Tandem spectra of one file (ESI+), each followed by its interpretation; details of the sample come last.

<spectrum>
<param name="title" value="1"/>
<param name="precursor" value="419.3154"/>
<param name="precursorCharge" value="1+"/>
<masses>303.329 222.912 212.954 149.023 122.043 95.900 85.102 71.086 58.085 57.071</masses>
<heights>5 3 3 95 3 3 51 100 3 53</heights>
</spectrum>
By mass alone: 149.023 C8H5O3+, 85.102 C6H13+. Often a marker: 149.023 (phthalate); isomers are possible. Eluted at 6.4 min.

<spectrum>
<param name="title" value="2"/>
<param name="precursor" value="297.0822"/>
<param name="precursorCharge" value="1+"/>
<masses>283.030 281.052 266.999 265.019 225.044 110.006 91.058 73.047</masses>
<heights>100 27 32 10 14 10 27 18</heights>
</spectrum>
Probably not a sample metabolite as such: iron adduct ion, FeC10H25O4S+. Confidence 0.68. Eluted at 6.8 min.

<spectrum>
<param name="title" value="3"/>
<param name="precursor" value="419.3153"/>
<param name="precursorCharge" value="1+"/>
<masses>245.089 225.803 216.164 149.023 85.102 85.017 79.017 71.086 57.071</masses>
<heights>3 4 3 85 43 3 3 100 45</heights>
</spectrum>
By mass alone: 149.023 C8H5O3+, 85.102 C6H13+, 71.086 C5H11+. Often a marker: 149.023 (phthalate); isomers are possible. Eluted at 6.9 min.

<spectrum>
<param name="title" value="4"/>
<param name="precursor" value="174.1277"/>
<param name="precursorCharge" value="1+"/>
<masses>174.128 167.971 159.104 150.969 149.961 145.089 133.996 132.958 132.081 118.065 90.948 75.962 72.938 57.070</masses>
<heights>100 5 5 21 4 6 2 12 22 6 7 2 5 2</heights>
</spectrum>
Tentatively 2,2,4-Trimethyl-1,2-dihydroquinoline, CC1=CC(C)(C)Nc2ccccc21 (C12H15N, [M+H]+). Eluted at 7.6 min.

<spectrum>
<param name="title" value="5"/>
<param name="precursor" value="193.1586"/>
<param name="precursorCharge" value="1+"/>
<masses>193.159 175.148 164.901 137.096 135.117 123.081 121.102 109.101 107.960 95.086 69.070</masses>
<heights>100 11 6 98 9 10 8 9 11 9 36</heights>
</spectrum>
Tentatively Ionone, CC(=O)C=CC1C(C)=CCCC1(C)C (C13H20O, [M+H]+). Confidence 0.54. Eluted at 7.9 min.
Ranked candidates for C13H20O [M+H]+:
  Ionone, CC(=O)C=CC1C(C)=CCCC1(C)C, p=54%
  Cycloionone, CC1=CC=C2C(C)(C)CCCC2(C)O1, p=6%
  none of these, p=40%
Peak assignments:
  69.070 C5H9+
  95.086 C7H11+
  109.101 C8H13+
  121.102 C9H13+
  123.081 C8H11O+
  135.117 C10H15+
  137.096 C9H13O+
  175.148 C13H19+
  193.159 C13H21O+ (precursor)

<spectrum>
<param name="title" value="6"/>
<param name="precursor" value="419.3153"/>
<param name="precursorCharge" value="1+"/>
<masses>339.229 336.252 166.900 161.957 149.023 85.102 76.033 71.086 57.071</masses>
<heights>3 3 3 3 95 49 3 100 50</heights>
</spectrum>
By mass alone: 149.023 C8H5O3+, 85.102 C6H13+, 71.086 C5H11+. Often a marker: 149.023 (phthalate); isomers are possible. Eluted at 8.0 min.

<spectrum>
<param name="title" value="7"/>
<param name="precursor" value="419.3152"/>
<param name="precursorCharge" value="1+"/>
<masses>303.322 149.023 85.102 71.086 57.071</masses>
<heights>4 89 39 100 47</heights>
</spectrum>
By mass alone: 149.023 C8H5O3+, 85.102 C6H13+, 71.086 C5H11+. Often a marker: 149.023 (phthalate); isomers are possible. Eluted at 8.4 min.

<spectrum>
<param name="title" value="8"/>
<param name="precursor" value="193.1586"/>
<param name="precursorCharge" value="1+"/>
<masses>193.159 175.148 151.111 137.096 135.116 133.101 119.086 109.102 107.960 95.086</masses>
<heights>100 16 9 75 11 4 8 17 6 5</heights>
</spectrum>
Likely formula C13H20O ([M+H]+, ion C13H21O+). Confidence 0.79. Eluted at 8.5 min.
Ranked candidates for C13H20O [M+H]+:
  Ionone, CC(=O)C=CC1C(C)=CCCC1(C)C, p=42%
  3,5,5-trimethyl-6-(2-methylprop-1-enyl)cyclohex-3-en-1-one, CC(C)=CC1C(=O)CC(C)=CC1(C)C, p=4%
  none of these, p=54%
Peak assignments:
  95.086 C7H11+
  109.102 C8H13+
  119.086 C9H11+
  133.101 C10H13+
  135.116 C10H15+
  137.096 C9H13O+
  151.111 C10H15O+
  175.148 C13H19+
  193.159 C13H21O+ (precursor)

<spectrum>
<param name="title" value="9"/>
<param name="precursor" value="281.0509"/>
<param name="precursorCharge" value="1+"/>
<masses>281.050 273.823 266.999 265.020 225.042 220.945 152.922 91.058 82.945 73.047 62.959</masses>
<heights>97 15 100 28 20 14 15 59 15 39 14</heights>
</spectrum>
Reads as siloxane background ion. Confidence 0.95. Eluted at 8.7 min.

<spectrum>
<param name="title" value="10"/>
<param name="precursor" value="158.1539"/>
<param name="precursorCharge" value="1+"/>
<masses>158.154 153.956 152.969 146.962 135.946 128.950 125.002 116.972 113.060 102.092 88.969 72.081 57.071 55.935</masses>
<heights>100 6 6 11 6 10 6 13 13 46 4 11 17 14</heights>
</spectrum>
Likely formula C9H19NO ([M+H]+, ion C9H20NO+). Eluted at 9.2 min.

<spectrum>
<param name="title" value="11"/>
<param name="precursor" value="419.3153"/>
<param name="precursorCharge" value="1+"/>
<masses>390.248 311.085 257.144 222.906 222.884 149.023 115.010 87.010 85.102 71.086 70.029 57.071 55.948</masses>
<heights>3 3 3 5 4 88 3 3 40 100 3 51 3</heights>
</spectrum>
By mass alone: 149.023 C8H5O3+, 85.102 C6H13+, 71.086 C5H11+. Often a marker: 149.023 (phthalate); isomers are possible. Eluted at 9.6 min.

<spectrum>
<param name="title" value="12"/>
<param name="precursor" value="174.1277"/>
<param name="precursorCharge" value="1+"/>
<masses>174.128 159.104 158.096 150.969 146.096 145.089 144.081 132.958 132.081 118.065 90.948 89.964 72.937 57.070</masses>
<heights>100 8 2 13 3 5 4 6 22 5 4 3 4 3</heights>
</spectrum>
Tentatively 2,2,4-Trimethyl-1,2-dihydroquinoline, CC1=CC(C)(C)Nc2ccccc21 (C12H15N, [M+H]+). Confidence 0.67. Eluted at 9.9 min.
Ranked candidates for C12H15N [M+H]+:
  2,2,4-Trimethyl-1,2-dihydroquinoline, CC1=CC(C)(C)Nc2ccccc21, p=67%
  none of these, p=33%
Peak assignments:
  57.070 C4H9+
  118.065 C8H8N+
  132.081 C9H10N+
  144.081 C10H10N+
  145.089 C10H11N+•
  146.096 C10H12N+
  158.096 C11H12N+
  159.104 C11H13N+•
  174.128 C12H16N+ (precursor)

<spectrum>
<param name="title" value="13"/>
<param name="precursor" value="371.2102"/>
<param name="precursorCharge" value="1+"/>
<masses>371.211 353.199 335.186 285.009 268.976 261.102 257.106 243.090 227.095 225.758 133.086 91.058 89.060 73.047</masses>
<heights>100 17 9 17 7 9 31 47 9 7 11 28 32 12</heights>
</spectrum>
By mass alone: 133.086 C6H13O3+, 89.060 C4H9O2+. Often a marker: 133.086 (polyethylene glycol unit), 89.060 (polyethylene glycol unit); isomers are possible. Eluted at 10.1 min.

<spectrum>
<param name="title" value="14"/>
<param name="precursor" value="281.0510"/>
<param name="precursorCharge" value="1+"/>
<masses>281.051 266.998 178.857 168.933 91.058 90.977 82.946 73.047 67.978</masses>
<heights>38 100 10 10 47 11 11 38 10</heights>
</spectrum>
Reads as siloxane background ion. Confidence 0.95. Eluted at 10.4 min.

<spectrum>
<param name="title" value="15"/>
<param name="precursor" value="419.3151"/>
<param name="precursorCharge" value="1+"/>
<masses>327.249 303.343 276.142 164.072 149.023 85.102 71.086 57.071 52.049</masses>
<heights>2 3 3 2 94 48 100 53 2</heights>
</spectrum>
By mass alone: 149.023 C8H5O3+, 85.102 C6H13+, 71.086 C5H11+. Often a marker: 149.023 (phthalate); isomers are possible. Eluted at 10.5 min.

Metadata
Acquired on: Q Exactive HF
Study design: Native metabolomics of exometabolomes from Bacillus subtilis, Botrytis cinerea and their co-culture, probed with Bacillus extracellular matrix proteins. The design compares the co-culture with each monoculture to study antagonism.
Sample: run type: blank; method: native metabolomics, Q Exactive HF
Dataset: 20220712- Native metabolomics
Tags: Interaction, soil, antagonism
Accession: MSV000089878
